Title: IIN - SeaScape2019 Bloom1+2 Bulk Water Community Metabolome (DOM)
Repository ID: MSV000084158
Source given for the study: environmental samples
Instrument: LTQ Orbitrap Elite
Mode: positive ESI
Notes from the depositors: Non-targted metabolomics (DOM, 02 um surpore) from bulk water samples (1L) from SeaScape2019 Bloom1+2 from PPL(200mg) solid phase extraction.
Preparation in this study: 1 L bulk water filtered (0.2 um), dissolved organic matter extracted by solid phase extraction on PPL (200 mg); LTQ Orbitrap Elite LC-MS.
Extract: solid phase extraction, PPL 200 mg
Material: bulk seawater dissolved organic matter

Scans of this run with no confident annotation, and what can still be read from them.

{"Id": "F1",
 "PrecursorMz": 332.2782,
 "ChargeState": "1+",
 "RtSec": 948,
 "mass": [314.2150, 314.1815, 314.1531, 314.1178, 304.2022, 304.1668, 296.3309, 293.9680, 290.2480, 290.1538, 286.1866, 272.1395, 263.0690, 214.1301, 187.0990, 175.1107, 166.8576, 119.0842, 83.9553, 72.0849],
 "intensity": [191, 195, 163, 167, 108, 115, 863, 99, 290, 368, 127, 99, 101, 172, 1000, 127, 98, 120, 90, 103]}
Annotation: Best ion formula, uncertain: C18H38NO4+.

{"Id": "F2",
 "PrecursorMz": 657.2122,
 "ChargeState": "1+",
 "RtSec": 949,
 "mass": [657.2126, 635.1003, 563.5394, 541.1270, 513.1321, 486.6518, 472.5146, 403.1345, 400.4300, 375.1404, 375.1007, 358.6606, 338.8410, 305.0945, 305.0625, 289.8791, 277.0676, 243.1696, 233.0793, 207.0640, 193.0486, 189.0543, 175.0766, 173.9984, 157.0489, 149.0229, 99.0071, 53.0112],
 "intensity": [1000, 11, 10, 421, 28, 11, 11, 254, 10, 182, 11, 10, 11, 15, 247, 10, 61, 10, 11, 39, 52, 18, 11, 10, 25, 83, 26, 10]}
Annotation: Likely formula C31H38O14 ([M+Na]+, ion C31H38NaO14+). Estimated probability 0.79.
Peak formulas, by exact mass: 657.2126 C31H38NaO14+ precursor; 403.1345 C19H24NaO8+; 375.1404 C18H24NaO7+; 305.0625 C13H14NaO7+; 277.0676 C12H14NaO6+; 207.0640 C11H11O4+; 193.0486 C10H9O4+; 189.0543 C11H9O3+; 157.0489 C7H9O4+; 149.0229 C8H5O3+; 99.0071 C4H3O3+

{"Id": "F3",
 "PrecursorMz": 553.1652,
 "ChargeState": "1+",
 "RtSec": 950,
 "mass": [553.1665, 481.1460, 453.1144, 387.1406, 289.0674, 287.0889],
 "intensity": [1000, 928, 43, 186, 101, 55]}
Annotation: Likely formula C27H30O11 ([M+Na]+, ion C27H30NaO11+). Estimated probability 0.80.
Peak formulas, by exact mass: 553.1665 C27H30NaO11+ precursor; 481.1460 C24H26NaO9+ loss of C3H4O2; 453.1144 C22H22NaO9+; 387.1406 C19H24NaO7+; 289.0674 C13H14NaO6+; 287.0889 C14H16NaO5+

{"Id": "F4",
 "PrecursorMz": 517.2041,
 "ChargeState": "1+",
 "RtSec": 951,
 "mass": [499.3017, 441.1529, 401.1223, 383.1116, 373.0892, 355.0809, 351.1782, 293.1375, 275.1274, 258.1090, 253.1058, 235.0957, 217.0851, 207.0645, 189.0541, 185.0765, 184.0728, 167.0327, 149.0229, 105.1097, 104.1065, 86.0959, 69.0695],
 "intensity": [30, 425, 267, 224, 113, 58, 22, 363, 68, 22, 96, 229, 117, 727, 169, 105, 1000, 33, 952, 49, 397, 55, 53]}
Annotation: Fragments with one fitting formula: 104.1065 C5H14NO+, 86.0959 C5H12N+, 69.0695 C5H9+.

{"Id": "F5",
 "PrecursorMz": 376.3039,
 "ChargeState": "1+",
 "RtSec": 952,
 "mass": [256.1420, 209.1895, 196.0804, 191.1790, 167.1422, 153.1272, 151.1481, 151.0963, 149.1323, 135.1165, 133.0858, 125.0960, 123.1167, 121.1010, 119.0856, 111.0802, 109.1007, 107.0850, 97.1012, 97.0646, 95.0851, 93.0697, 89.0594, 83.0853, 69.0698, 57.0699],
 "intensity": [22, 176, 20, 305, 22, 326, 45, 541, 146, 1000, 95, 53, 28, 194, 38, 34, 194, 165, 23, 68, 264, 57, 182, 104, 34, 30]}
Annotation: Likely formula C20H38O5 ([M+NH4]+, ion C20H42NO5+). Estimated probability 0.89.
Peak formulas, by exact mass: 191.1790 C14H23+; 153.1272 C10H17O+; 151.1481 C11H19+; 151.0963 C6H15O4+; 149.1323 C11H17+; 135.1165 C10H15+; 125.0960 C8H13O+; 121.1010 C9H13+; 109.1007 C8H13+; 107.0850 C8H11+; 97.0646 C6H9O+; 95.0851 C7H11+; 93.0697 C7H9+; 83.0853 C6H11+

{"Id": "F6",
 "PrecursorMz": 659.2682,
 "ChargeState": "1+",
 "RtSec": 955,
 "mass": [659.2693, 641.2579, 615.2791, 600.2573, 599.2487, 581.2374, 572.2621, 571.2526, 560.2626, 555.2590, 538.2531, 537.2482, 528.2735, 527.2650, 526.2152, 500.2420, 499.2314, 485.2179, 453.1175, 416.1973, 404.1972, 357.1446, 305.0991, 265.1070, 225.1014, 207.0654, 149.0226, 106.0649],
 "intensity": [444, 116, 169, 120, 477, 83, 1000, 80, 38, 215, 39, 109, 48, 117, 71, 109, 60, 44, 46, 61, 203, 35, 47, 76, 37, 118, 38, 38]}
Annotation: Best ion formula, uncertain: C35H39N4O9+. Estimated probability 0.82.
Peak formulas, by exact mass: 659.2693 C35H39N4O9+ precursor; 641.2579 C35H37N4O8+ loss of H2O; 615.2791 C34H39N4O7+ loss of CO2; 599.2487 C33H35N4O7+ loss of C2H4O2; 581.2374 C33H33N4O6+ loss of C2H6O3; 572.2621 C34H38NO7+ loss of CHN3O2; 571.2526 C32H35N4O6+ loss of C3H4O3; 528.2735 C33H38NO5+; 500.2420 C31H34NO5+; 485.2179 C28H29N4O4+; 404.1972 C26H28O4+•

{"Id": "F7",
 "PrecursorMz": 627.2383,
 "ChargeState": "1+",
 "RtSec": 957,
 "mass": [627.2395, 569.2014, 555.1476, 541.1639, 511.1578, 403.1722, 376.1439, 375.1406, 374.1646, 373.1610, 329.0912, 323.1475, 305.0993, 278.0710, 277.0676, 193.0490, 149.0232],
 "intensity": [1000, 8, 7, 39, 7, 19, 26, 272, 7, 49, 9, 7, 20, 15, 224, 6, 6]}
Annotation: Likely formula C31H40O12 ([M+Na]+, ion C31H40NaO12+). Estimated probability 0.89.
Peak formulas, by exact mass: 627.2395 C31H40NaO12+ precursor; 403.1722 C20H28NaO7+; 375.1406 C18H24NaO7+; 373.1610 C19H26NaO6+; 305.0993 C14H18NaO6+; 277.0676 C12H14NaO6+

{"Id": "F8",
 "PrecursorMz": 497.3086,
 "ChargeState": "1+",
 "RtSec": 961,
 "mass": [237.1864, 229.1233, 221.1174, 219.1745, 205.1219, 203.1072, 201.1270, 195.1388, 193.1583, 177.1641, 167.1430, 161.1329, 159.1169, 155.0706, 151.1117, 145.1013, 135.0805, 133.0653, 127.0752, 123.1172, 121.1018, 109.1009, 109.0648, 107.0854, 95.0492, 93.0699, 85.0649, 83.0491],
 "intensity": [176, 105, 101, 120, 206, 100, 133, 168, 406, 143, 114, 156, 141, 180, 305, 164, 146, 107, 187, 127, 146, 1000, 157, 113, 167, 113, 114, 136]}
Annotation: Likely formula C27H44O8 ([M+H]+, ion C27H45O8+). Estimated probability 0.82.
Peak formulas, by exact mass: 221.1174 C13H17O3+; 219.1745 C15H23O+; 205.1219 C13H17O2+; 201.1270 C14H17O+; 193.1583 C13H21O+; 177.1641 C13H21+; 167.1430 C11H19O+; 161.1329 C12H17+; 159.1169 C12H15+; 155.0706 C8H11O3+; 151.1117 C10H15O+; 145.1013 C11H13+; 135.0805 C9H11O+; 133.0653 C9H9O+; 127.0752 C7H11O2+; 123.1172 C9H15+; 121.1018 C9H13+; 109.1009 C8H13+; 109.0648 C7H9O+; 107.0854 C8H11+; 95.0492 C6H7O+; 93.0699 C7H9+; 85.0649 C5H9O+; 83.0491 C5H7O+
